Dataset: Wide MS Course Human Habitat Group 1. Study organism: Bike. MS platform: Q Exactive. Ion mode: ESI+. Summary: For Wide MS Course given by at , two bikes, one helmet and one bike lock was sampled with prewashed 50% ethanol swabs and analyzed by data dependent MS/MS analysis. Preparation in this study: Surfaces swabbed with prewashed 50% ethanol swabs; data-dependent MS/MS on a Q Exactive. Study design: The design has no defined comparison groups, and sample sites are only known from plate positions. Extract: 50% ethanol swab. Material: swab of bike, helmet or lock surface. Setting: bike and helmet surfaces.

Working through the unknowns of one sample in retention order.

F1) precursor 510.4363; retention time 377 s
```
83.0861[346]
85.1017[1688] <C6H13+>
87.0446[548] <C4H7O2+>
89.0602[9999]
90.0635[476]
97.1016[581] <C7H13+>
117.0913[327]
133.0860[5097]
134.0893[370]
177.1121[1551]
283.1749[1306] <C12H27O7+>
299.2943[517]
493.4096[1384] <C27H57O7+>
494.4127[605]
```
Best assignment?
[M+NH4]+ of C27H56O7; a weak lead is CCCCCCCCCCCCCCCOCCOCCOCCOCCOCCOCCO or something close to it. Class: Organooxygen compounds. Confidence 0.51.
Chance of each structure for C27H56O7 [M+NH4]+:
CCCCCCCCCCCCCCCOCCOCCOCCOCCOCCOCCO 0.51
not listed 0.49

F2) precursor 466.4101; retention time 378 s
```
83.0860[319]
85.1018[1802] <C6H13+>
87.0446[1124] <C4H7O2+>
89.0603[9999]
90.0635[474]
97.1017[444] <C7H13+>
133.0860[5849]
134.0894[405]
151.0965[482] <C6H15O4+>
177.1121[1183]
195.1225[377]
239.1489[2345] <C10H23O6+>
240.1521[337]
299.2943[409]
449.3837[2313] <C25H53O6+>
450.3868[844]
```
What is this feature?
[M+NH4]+ of C25H52O6; a weak lead is CCCCCCCCCCCCCCCOCCOCCOCCOCCOCCO or something close to it. Class: Organooxygen compounds. Confidence 0.54.
Chance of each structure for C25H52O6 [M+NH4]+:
CCCCCCCCCCCCCCCOCCOCCOCCOCCOCCO 0.54
not listed 0.46

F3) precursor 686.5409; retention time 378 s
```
83.0861[418] <C6H11+>
85.1017[1749] <C6H13+>
87.0446[1044] <C4H7O2+>
89.0602[9999] <C4H9O2+>
90.0634[460]
97.1016[565] <C7H13+>
101.0602[596] <C5H9O2+>
111.1171[388]
117.0913[1116] <C6H13O2+>
133.0860[5502] <C6H13O3+>
134.0894[426]
177.1121[1953] <C8H17O4+>
221.1380[338]
299.2943[496] <C19H39O2+>
343.3208[300]
669.5151[391]
686.5411[345] <C35H76NO11+ (precursor)>
```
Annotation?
[M+NH4]+ of C35H72O11; a weak lead is CCCCCCCCCCCCCCCOCCOCCOCCOCCOCCOCCOCCOCCOCCOCCO or something close to it. Class: Organooxygen compounds. Confidence 0.52.
Chance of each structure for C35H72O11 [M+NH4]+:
CCCCCCCCCCCCCCCOCCOCCOCCOCCOCCOCCOCCOCCOCCOCCO 0.22
not listed 0.78

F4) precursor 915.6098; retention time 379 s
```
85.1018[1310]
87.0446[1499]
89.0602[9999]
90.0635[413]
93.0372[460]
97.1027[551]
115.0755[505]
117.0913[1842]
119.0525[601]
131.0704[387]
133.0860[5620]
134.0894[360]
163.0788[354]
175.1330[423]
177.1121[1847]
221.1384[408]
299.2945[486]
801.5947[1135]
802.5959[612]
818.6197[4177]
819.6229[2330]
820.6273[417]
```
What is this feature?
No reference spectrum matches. Formula: undetermined. Low-mass fragments fit 133.0860 C6H13O3+, 117.0913 C6H13O2+, 115.0755 C6H11O2+, 89.0602 C4H9O2+, 87.0446 C4H7O2+, 85.1018 C6H13+. Possible markers: 133.0860 (polyethylene glycol unit), 89.0602 (polyethylene glycol unit).

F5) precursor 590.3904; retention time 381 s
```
83.0861[365]
85.1018[1546] <C6H13+>
87.0446[461] <C4H7O2+>
89.0602[9999] <C4H9O2+>
90.0634[405]
97.1016[565] <C7H13+>
117.0912[702] <C6H13O2+>
133.0860[5654] <C6H13O3+>
134.0894[366]
177.1121[2071] <C8H17O4+>
221.1383[356]
283.1750[1826] <C12H27O7+>
299.2940[788] <C19H39O2+>
343.3197[334]
493.4096[5546] <C27H57O7+>
494.4128[2092]
510.4362[759]
```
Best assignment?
Tentative composition C27H60NO10S+. Confidence 0.63.
Chance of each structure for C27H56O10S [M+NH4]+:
CCCCCCCCCCCCCCCOCCOCCOCCOCCOCCOCCOS(=O)(=O)O 0.49
not listed 0.51

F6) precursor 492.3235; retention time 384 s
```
89.0602[660]
133.0859[343]
251.0466[4397] <C12H12O4P+>
252.0500[640]
307.1092[6039] <C16H20O4P+>
308.1126[1239]
363.1717[9999] <C20H28O4P+>
364.1752[2619]
419.2344[4250] <C24H36O4P+>
420.2375[1248]
475.2968[1490] <C28H44O4P+>
476.3004[615]
```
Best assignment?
[M+NH4]+ of C28H43O4P; best candidate, uncertain: bis(2,4-ditert-butylphenyl) hydrogen phosphate, CC(C)(C)c1ccc(OP(=O)(O)Oc2ccc(C(C)(C)C)cc2C(C)(C)C)c(C(C)(C)C)c1. Class: Organic phosphoric acids and derivatives. Confidence 0.63.
Chance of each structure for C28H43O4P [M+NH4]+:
bis(2,4-ditert-butylphenyl) hydrogen phosphate, CC(C)(C)c1ccc(OP(=O)(O)Oc2ccc(C(C)(C)C)cc2C(C)(C)C)c(C(C)(C)C)c1 0.63
bis(2,6-ditert-butylphenyl) hydrogen phosphate, CC(C)(C)c1cccc(C(C)(C)C)c1OP(=O)(O)Oc1c(C(C)(C)C)cccc1C(C)(C)C 0.04
bis(3,5-ditert-butylphenyl) hydrogen phosphate, CC(C)(C)c1cc(OP(=O)(O)Oc2cc(C(C)(C)C)cc(C(C)(C)C)c2)cc(C(C)(C)C)c1 0.03
not listed 0.30

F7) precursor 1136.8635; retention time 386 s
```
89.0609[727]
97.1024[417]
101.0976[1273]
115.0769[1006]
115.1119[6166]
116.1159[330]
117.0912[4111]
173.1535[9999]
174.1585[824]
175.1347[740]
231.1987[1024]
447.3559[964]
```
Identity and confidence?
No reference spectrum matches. Formula: undetermined. Low-mass fragments fit 173.1535 C10H21O2+, 117.0912 C6H13O2+, 115.1119 C7H15O+.

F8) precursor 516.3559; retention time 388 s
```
85.1017[1535] <C6H13+>
89.0602[9999] <C4H9O2+>
90.0637[424]
97.1015[380]
107.0707[791] <C4H11O3+>
110.0717[337]
133.0860[4455] <C6H13O3+>
134.0892[326]
151.0964[574] <C6H15O4+>
177.1120[1127] <C8H17O4+>
195.1226[4350] <C8H19O5+>
196.1264[453]
251.0468[1214]
307.1088[1434]
363.1716[2436]
364.1725[303]
419.2363[1030]
419.3728[8451] <C24H51O5+>
420.3762[2732]
421.3784[320]
475.2963[439]
```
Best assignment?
[M+NH4]+ of C24H50O8S; a weak lead is CCCCCCCCCCCCCCCCOCCOCCOCCOCCOS(=O)(=O)O or something close to it. Class: Organic sulfuric acids and derivatives. Confidence 0.61.
Chance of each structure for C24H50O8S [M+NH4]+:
CCCCCCCCCCCCCCCCOCCOCCOCCOCCOS(=O)(=O)O 0.61
not listed 0.39

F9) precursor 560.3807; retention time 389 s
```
83.0861[420] <C6H11+>
85.0766[1123]
85.1018[1817] <C6H13+>
87.0923[2162]
89.0603[9999] <C4H9O2+>
90.0636[482]
97.1017[534] <C7H13+>
107.0718[307]
111.1171[327]
117.0913[415] <C6H13O2+>
133.0861[5849] <C6H13O3+>
134.0896[368]
151.0967[432] <C6H15O4+>
177.1121[1094] <C8H17O4+>
195.1227[408] <C8H19O5+>
239.1488[2593] <C10H23O6+>
313.3093[428] <C20H41O2+>
463.3994[6606] <C26H55O6+>
464.4026[2433]
```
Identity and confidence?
[M+NH4]+ of C26H54O9S; a weak lead is CCCCCCCCCCCCCCCCOCCOCCOCCOCCOCCOS(=O)(=O)O or something close to it. Class: Organic sulfuric acids and derivatives. Confidence 0.55.
Chance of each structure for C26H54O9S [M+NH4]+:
CCCCCCCCCCCCCCCCOCCOCCOCCOCCOCCOS(=O)(=O)O 0.55
CCCCCCCCC(CCCCCC)COCCOCCOCCOCCOCCOS(=O)(=O)O 0.05
not listed 0.40

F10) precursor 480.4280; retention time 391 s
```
83.0867[366]
85.1018[1889] <C6H13+>
87.0446[1231] <C4H7O2+>
89.0602[9999]
90.0643[470]
97.1026[464]
133.0860[5961]
151.0986[560]
177.1120[1064]
195.1236[340]
239.1489[1837] <C10H23O6+>
283.1799[522]
463.3999[1782] <C26H55O6+>
464.4032[718]
```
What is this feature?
[M+NH4]+ of C26H54O6; a weak lead is 2-[2-[2-[2-(2-hexadecoxyethoxy)ethoxy]ethoxy]ethoxy]ethanol, CCCCCCCCCCCCCCCCOCCOCCOCCOCCOCCO or something close to it. Confidence 0.57.
Chance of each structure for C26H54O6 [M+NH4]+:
2-[2-[2-[2-(2-hexadecoxyethoxy)ethoxy]ethoxy]ethoxy]ethanol, CCCCCCCCCCCCCCCCOCCOCCOCCOCCOCCO 0.57
not listed 0.43

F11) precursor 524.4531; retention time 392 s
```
83.0861[514] <C6H11+>
85.1017[1531] <C6H13+>
87.0446[951] <C4H7O2+>
89.0602[9999]
90.0644[384]
97.1016[654] <C7H13+>
111.1182[307]
117.0925[403]
133.0859[5131]
134.0909[330]
177.1120[1484]
283.1747[953] <C12H27O7+>
313.3154[318]
507.4253[1520] <C28H59O7+>
508.4370[382]
```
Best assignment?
[M+NH4]+ of C28H58O7; a weak lead is CCCCCCCCCCCCCCCCOCCOCCOCCOCCOCCOCCO or something close to it. Class: Organooxygen compounds. Confidence 0.57.
Chance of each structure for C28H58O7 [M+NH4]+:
CCCCCCCCCCCCCCCCOCCOCCOCCOCCOCCOCCO 0.57
not listed 0.43

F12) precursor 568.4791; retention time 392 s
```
83.0869[481]
85.1017[2097] <C6H13+>
87.0446[1064] <C4H7O2+>
89.0602[9999]
90.0645[467]
97.1026[527]
111.1183[438]
115.0769[496]
117.0913[1318] <C6H13O2+>
133.0860[6000]
134.0911[338]
157.1221[790] <C9H17O2+>
175.1352[488]
177.1120[2121]
313.3153[472]
327.2068[792]
357.3404[343]
447.3569[334]
551.4514[856] <C30H63O8+>
552.4662[463]
```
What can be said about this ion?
[M+NH4]+ of C30H62O8; a weak lead is CCCCCCCCCCCCCCCCOCCOCCOCCOCCOCCOCCOCCO or something close to it. Class: Organooxygen compounds. Confidence 0.52.
Chance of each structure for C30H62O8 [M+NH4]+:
CCCCCCCCCCCCCCCCOCCOCCOCCOCCOCCOCCOCCO 0.40
not listed 0.60

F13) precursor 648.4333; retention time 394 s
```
85.1026[2132]
87.0446[1042] <C4H7O2+>
87.0929[426]
89.0602[9999] <C4H9O2+>
90.0642[431]
97.1018[810] <C7H13+>
101.0612[748]
115.0769[625]
117.0913[1736] <C6H13O2+>
133.0860[5917] <C6H13O3+>
134.0911[456]
157.1244[749]
177.1122[2561] <C8H17O4+>
221.1411[460]
313.3149[630]
327.2009[1300] <C14H31O8+>
357.3421[597]
485.3803[863]
551.4524[4421] <C30H63O8+>
552.4548[1929]
568.4897[1196]
569.4815[767]
```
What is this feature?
Ion C30H66NO11S+, likely [M+NH4]+ of C30H62O11S; structure open. Confidence 0.78.
Chance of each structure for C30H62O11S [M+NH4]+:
CCCCCCCCCCCCCCCCOCCOCCOCCOCCOCCOCCOCCOS(=O)(=O)O 0.50
not listed 0.50

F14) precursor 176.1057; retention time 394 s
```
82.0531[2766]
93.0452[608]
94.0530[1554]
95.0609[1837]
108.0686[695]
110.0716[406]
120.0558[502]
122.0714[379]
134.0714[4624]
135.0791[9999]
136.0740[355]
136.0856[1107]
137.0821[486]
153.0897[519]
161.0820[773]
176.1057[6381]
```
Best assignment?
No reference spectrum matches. Formula: undetermined. Low-mass fragments fit 161.0820 C8H9N4+, 134.0714 C7H8N3+, 120.0558 C6H6N3+.

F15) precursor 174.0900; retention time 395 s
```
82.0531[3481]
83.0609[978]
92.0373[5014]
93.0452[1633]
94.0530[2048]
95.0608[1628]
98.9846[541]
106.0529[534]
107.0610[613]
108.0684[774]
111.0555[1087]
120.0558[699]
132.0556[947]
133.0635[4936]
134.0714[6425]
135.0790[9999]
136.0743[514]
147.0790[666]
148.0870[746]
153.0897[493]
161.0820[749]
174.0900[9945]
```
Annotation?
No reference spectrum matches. Formula: undetermined. Low-mass fragments fit 161.0820 C8H9N4+, 134.0714 C7H8N3+, 132.0556 C7H6N3+, 120.0558 C6H6N3+, 107.0610 C6H7N2+, 95.0608 C5H7N2+.
